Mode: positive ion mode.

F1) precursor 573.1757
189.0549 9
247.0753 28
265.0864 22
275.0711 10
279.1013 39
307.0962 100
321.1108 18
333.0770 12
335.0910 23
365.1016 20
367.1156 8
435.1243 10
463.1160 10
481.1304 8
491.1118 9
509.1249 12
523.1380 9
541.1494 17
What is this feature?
Tentative composition C32H29O10+. Eluted at 366 s.
Peak formulas, by exact mass: 189.0549: C11H9O3+; 247.0753: C17H11O2+; 265.0864: C17H13O3+; 275.0711: C18H11O3+; 279.1013: C18H15O3+; 307.0962: C19H15O4+; 333.0770: C20H13O5+; 335.0910: C20H15O5+; 365.1016: C21H17O6+; 435.1243: C28H19O5+; 481.1304: C29H21O7+; 491.1118: C30H19O7+; 509.1249: C30H21O8+; 523.1380: C31H23O8+; 541.1494: C31H25O9+

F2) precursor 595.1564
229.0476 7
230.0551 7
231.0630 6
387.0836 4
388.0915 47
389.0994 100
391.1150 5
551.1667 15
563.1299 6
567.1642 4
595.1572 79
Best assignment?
Likely formula C32H28O10 ([M+Na]+, ion C32H28NaO10+). Eluted at 364 s.
Peak formulas, by exact mass: 229.0476: C11H10NaO4+; 231.0630: C11H12NaO4+; 387.0836: C21H16NaO6+; 388.0915: C21H17NaO6+•; 389.0994: C21H18NaO6+; 391.1150: C21H20NaO6+; 551.1667: C31H28NaO8+; 567.1642: C31H28NaO9+; 595.1572: C32H28NaO10+ precursor

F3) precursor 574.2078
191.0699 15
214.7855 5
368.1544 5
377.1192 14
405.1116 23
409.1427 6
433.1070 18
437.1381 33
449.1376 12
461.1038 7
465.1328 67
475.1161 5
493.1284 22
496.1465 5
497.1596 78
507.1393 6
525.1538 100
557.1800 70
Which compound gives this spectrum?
Likely formula C32H28O9 ([M+NH4]+, ion C32H32NO9+). Eluted at 370 s.
Peak formulas, by exact mass: 191.0699: C11H11O3+; 377.1192: C26H17O3+; 437.1381: C28H21O5+; 449.1376: C29H21O5+; 461.1038: C29H17O6+; 465.1328: C29H21O6+; 493.1284: C30H21O7+; 497.1596: C30H25O7+; 525.1538: C31H25O8+; 557.1800: C32H29O9+

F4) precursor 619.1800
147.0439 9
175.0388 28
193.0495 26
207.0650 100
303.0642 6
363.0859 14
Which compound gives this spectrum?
Tentative composition C33H31O12+. Eluted at 354 s.
Peak formulas, by exact mass: 147.0439: C9H7O2+; 175.0388: C10H7O3+; 193.0495: C10H9O4+; 207.0650: C11H11O4+; 363.0859: C21H15O6+

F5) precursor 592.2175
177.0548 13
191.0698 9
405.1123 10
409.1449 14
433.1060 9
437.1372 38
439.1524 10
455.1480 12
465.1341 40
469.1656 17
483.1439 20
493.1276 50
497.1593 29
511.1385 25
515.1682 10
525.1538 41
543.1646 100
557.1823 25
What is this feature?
Likely formula C32H30O10 ([M+NH4]+, ion C32H34NO10+). Eluted at 350 s.
Peak formulas, by exact mass: 177.0548: C10H9O3+; 191.0698: C11H11O3+; 409.1449: C27H21O4+; 465.1341: C29H21O6+; 469.1656: C29H25O6+; 483.1439: C29H23O7+; 493.1276: C30H21O7+; 497.1593: C30H25O7+; 511.1385: C30H23O8+; 525.1538: C31H25O8+; 543.1646: C31H27O9+; 557.1823: C32H29O9+

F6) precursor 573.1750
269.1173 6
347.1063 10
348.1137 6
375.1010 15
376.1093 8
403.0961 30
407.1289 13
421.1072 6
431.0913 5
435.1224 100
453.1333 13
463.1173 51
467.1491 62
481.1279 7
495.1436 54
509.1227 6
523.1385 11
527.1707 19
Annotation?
Likely formula C32H28O10 ([M+H]+, ion C32H29O10+). Eluted at 352 s.
Peak formulas, by exact mass: 269.1173: C17H17O3+; 347.1063: C25H15O2+; 375.1010: C26H15O3+; 407.1289: C27H19O4+; 421.1072: C27H17O5+; 435.1224: C28H19O5+; 453.1333: C28H21O6+; 463.1173: C29H19O6+; 467.1491: C29H23O6+; 481.1279: C29H21O7+; 495.1436: C30H23O7+; 509.1227: C30H21O8+; 523.1385: C31H23O8+; 527.1707: C31H27O8+

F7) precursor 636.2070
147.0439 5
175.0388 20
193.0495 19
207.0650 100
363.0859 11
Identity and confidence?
Likely formula C33H30O12 ([M+NH4]+, ion C33H34NO12+). Eluted at 353 s.
Peak formulas, by exact mass: 147.0439: C9H7O2+; 175.0388: C10H7O3+; 193.0495: C10H9O4+; 207.0650: C11H11O4+; 363.0859: C21H15O6+

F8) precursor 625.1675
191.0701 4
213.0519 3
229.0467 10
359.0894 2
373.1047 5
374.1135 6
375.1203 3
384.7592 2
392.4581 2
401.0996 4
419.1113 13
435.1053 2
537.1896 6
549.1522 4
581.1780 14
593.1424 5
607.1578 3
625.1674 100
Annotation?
Tentative composition C33H30NaO11+. Eluted at 366 s.
Peak formulas, by exact mass: 191.0701: C11H11O3+; 213.0519: C11H10NaO3+; 229.0467: C11H10NaO4+; 359.0894: C20H16NaO5+; 373.1047: C21H18NaO5+; 374.1135: C21H19NaO5+•; 375.1203: C21H20NaO5+; 401.0996: C22H18NaO6+; 419.1113: C22H20NaO7+; 435.1053: C22H20NaO8+; 537.1896: C31H30NaO7+; 549.1522: C31H26NaO8+; 581.1780: C32H30NaO9+; 593.1424: C32H26NaO10+; 607.1578: C33H28NaO10+; 625.1674: C33H30NaO11+ precursor
Chance of each structure for C33H30O11 [M+Na]+: Dermocanarin 9, COc1cc(OC)c2c(c1)C(=O)C1=C(C2=O)c2c(OC)cc3cc4c(c(O)c3c2OC(=O)CC(C)(O)C1)C(=O)CC(C)(O)C4 7%; Dermocanarin 8, COc1cc(OC)c2c(c1)C(=O)C1=C(C2=O)c2c(CO)cc3cc4c(c(O)c3c2OC(=O)CC(C)(O)C1)C(=O)CC(C)(O)C4 5%; none of these 88%

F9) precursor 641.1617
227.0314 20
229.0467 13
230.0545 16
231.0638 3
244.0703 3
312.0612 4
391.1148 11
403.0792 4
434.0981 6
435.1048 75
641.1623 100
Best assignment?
Likely formula C33H30O12 ([M+Na]+, ion C33H30NaO12+). Eluted at 367 s.
Peak formulas, by exact mass: 227.0314: C11H8NaO4+; 229.0467: C11H10NaO4+; 230.0545: C11H11NaO4+•; 231.0638: C11H12NaO4+; 391.1148: C21H20NaO6+; 403.0792: C21H16NaO7+; 435.1048: C22H20NaO8+; 641.1623: C33H30NaO12+ precursor

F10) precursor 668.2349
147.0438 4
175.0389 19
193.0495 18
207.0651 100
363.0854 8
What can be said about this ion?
Tentative composition C34H38NO13+. Eluted at 354 s.
Peak formulas, by exact mass: 147.0438: C9H7O2+; 175.0389: C10H7O3+; 193.0495: C10H9O4+; 207.0651: C11H11O4+

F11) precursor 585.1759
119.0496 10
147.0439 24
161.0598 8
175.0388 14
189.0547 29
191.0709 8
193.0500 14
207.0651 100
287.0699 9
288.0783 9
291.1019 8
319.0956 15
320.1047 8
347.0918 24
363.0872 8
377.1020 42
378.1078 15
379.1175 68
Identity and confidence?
Tentative composition C33H29O10+. Eluted at 359 s.
Peak formulas, by exact mass: 119.0496: C8H7O+; 147.0439: C9H7O2+; 161.0598: C10H9O2+; 175.0388: C10H7O3+; 189.0547: C11H9O3+; 191.0709: C11H11O3+; 193.0500: C10H9O4+; 207.0651: C11H11O4+; 287.0699: C19H11O3+; 291.1019: C19H15O3+; 347.0918: C21H15O5+; 363.0872: C21H15O6+; 377.1020: C22H17O6+; 379.1175: C22H19O6+

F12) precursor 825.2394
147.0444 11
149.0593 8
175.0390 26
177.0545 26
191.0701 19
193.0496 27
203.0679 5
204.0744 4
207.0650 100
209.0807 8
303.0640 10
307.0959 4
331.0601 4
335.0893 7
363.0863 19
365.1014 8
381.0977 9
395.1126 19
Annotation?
Tentative composition C44H41O16+. Eluted at 350 s.
Peak formulas, by exact mass: 147.0444: C9H7O2+; 149.0593: C9H9O2+; 175.0390: C10H7O3+; 177.0545: C10H9O3+; 191.0701: C11H11O3+; 193.0496: C10H9O4+; 207.0650: C11H11O4+; 209.0807: C11H13O4+; 331.0601: C20H11O5+; 363.0863: C21H15O6+; 365.1014: C21H17O6+; 381.0977: C21H17O7+; 395.1126: C22H19O7+

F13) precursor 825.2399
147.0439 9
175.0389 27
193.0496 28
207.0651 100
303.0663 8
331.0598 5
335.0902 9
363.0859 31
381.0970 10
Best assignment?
Tentative composition C44H41O16+. Eluted at 375 s.
Peak formulas, by exact mass: 147.0439: C9H7O2+; 175.0389: C10H7O3+; 193.0496: C10H9O4+; 207.0651: C11H11O4+; 303.0663: C19H11O4+; 331.0598: C20H11O5+; 363.0859: C21H15O6+; 381.0970: C21H17O7+

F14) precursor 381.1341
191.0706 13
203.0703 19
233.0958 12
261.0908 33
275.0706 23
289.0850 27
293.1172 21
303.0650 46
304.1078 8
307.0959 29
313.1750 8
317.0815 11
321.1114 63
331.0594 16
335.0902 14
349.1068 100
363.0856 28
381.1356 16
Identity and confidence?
Reads as metal adduct ion. Eluted at 356 s.

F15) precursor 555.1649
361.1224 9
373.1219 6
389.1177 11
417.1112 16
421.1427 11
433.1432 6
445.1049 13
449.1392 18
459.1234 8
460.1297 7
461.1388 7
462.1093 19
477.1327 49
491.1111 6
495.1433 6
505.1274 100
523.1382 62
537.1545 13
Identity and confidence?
Likely formula C32H26O9 ([M+H]+, ion C32H27O9+). Eluted at 372 s.
Peak formulas, by exact mass: 361.1224: C26H17O2+; 373.1219: C27H17O2+; 389.1177: C27H17O3+; 421.1427: C28H21O4+; 433.1432: C29H21O4+; 449.1392: C29H21O5+; 459.1234: C30H19O5+; 461.1388: C30H21O5+; 462.1093: C29H18O6+•; 477.1327: C30H21O6+; 495.1433: C30H23O7+; 505.1274: C31H21O7+; 523.1382: C31H23O8+; 537.1545: C32H25O8+

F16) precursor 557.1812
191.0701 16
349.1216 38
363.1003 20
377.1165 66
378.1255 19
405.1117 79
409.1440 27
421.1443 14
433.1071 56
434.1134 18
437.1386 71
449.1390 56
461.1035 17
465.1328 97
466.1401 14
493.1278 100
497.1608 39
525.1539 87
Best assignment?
Likely formula C32H28O9 ([M+H]+, ion C32H29O9+). Eluted at 358 s.
Peak formulas, by exact mass: 191.0701: C11H11O3+; 378.1255: C26H18O3+•; 405.1117: C27H17O4+; 409.1440: C27H21O4+; 421.1443: C28H21O4+; 437.1386: C28H21O5+; 449.1390: C29H21O5+; 461.1035: C29H17O6+; 465.1328: C29H21O6+; 493.1278: C30H21O7+; 497.1608: C30H25O7+; 525.1539: C31H25O8+

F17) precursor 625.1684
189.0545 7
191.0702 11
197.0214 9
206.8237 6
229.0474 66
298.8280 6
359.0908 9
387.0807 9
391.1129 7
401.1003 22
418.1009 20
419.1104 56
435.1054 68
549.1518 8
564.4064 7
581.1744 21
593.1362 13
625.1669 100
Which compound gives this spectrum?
Tentative composition C33H30NaO11+. Another ion of the same compound would help confirm this. Eluted at 360 s.
Peak formulas, by exact mass: 189.0545: C11H9O3+; 191.0702: C11H11O3+; 197.0214: C10H6NaO3+; 229.0474: C11H10NaO4+; 401.1003: C22H18NaO6+; 419.1104: C22H20NaO7+; 435.1054: C22H20NaO8+; 549.1518: C31H26NaO8+; 625.1669: C33H30NaO11+ precursor

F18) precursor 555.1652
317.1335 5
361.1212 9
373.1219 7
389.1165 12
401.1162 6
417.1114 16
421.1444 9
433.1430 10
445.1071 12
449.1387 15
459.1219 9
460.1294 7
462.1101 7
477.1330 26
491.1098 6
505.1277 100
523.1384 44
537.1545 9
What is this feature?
Likely formula C32H26O9 ([M+H]+, ion C32H27O9+). Eluted at 366 s.
Peak formulas, by exact mass: 317.1335: C25H17+; 373.1219: C27H17O2+; 421.1444: C28H21O4+; 433.1430: C29H21O4+; 445.1071: C29H17O5+; 449.1387: C29H21O5+; 459.1219: C30H19O5+; 477.1330: C30H21O6+; 505.1277: C31H21O7+; 523.1384: C31H23O8+; 537.1545: C32H25O8+

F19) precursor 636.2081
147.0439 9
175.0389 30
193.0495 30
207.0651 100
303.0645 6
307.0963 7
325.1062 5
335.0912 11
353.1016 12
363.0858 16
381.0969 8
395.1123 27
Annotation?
Likely formula C33H30O12 ([M+NH4]+, ion C33H34NO12+). Eluted at 360 s.
Peak formulas, by exact mass: 147.0439: C9H7O2+; 175.0389: C10H7O3+; 193.0495: C10H9O4+; 207.0651: C11H11O4+; 307.0963: C19H15O4+; 335.0912: C20H15O5+; 353.1016: C20H17O6+; 363.0858: C21H15O6+; 381.0969: C21H17O7+; 395.1123: C22H19O7+

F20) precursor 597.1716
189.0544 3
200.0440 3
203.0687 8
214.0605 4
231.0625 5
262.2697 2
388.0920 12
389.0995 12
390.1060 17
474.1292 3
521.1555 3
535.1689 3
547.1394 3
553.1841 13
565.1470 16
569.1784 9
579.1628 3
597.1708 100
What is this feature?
Likely formula C32H30O10 ([M+Na]+, ion C32H30NaO10+). Another ion of the same compound would help confirm this. Eluted at 350 s.
Peak formulas, by exact mass: 189.0544: C11H9O3+; 200.0440: C10H9NaO3+•; 203.0687: C10H12NaO3+; 214.0605: C11H11NaO3+•; 231.0625: C11H12NaO4+; 388.0920: C21H17NaO6+•; 389.0995: C21H18NaO6+; 474.1292: C25H23NaO8+•; 553.1841: C31H30NaO8+; 565.1470: C31H26NaO9+; 569.1784: C31H30NaO9+; 579.1628: C32H28NaO9+; 597.1708: C32H30NaO10+ precursor

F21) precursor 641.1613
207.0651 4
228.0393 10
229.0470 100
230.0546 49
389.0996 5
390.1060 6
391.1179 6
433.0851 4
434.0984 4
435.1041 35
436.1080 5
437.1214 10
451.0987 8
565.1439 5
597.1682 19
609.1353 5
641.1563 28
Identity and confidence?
Likely formula C33H30O12 ([M+Na]+, ion C33H30NaO12+). A better scan would help confirm this. Eluted at 361 s.
Peak formulas, by exact mass: 207.0651: C11H11O4+; 229.0470: C11H10NaO4+; 230.0546: C11H11NaO4+•; 389.0996: C21H18NaO6+; 391.1179: C23H19O6+; 437.1214: C22H22NaO8+

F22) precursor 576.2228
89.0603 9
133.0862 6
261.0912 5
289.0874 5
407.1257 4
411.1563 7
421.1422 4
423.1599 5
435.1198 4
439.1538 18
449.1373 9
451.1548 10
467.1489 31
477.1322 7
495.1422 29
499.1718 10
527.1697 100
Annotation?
By mass alone: 133.0862 C6H13O3+, 89.0603 C4H9O2+. Eluted at 376 s.

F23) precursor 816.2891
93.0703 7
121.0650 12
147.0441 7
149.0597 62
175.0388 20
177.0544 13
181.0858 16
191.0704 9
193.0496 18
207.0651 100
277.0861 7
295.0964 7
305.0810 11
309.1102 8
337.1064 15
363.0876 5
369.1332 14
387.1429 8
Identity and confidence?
By mass alone: 121.0650 C8H9O+, 93.0703 C7H9+. Eluted at 361 s.

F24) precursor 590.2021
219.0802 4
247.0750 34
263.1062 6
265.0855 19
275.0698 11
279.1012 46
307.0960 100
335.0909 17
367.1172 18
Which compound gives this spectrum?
Tentative composition C32H32NO10+. Eluted at 364 s.
Peak formulas, by exact mass: 219.0802: C16H11O+; 247.0750: C17H11O2+; 263.1062: C18H15O2+; 265.0855: C17H13O3+; 275.0698: C18H11O3+; 279.1012: C18H15O3+; 307.0960: C19H15O4+; 335.0909: C20H15O5+; 367.1172: C21H19O6+

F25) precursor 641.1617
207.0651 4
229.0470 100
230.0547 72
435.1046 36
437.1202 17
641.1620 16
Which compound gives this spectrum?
Likely formula C33H30O12 ([M+Na]+, ion C33H30NaO12+). A better scan would help confirm this. Eluted at 354 s.
Peak formulas, by exact mass: 207.0651: C11H11O4+; 229.0470: C11H10NaO4+; 230.0547: C11H11NaO4+•; 435.1046: C22H20NaO8+; 437.1202: C22H22NaO8+; 641.1620: C33H30NaO12+ precursor

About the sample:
Organism: Stachytarpheta cayennensis
Instrument: Q Exactive
Latitude and longitude as deposited: 21.64 N, 158.05 W
Material: plant
Method: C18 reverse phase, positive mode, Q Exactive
Extract: methanol-water (4:1)
Project: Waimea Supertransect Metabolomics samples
